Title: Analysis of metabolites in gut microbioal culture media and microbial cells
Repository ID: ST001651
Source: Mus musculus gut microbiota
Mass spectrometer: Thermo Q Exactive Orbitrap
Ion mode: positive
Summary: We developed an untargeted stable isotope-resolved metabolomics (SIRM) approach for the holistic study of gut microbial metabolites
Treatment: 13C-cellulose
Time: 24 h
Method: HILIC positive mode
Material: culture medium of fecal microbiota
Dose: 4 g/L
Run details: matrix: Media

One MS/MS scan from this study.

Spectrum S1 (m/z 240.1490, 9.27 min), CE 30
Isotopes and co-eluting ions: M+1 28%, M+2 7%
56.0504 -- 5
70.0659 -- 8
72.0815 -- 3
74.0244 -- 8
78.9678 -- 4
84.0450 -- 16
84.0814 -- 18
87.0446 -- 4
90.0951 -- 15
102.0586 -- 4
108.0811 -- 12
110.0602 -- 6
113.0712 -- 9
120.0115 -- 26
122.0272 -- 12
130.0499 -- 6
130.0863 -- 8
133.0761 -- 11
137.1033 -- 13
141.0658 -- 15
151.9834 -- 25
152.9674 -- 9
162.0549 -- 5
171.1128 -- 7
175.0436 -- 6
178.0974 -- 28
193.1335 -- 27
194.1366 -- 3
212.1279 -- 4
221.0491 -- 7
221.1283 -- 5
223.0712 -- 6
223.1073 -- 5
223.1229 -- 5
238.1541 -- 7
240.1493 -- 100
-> Tentative composition C15H18N3+. Much of the strong signal is not assigned to this ion.
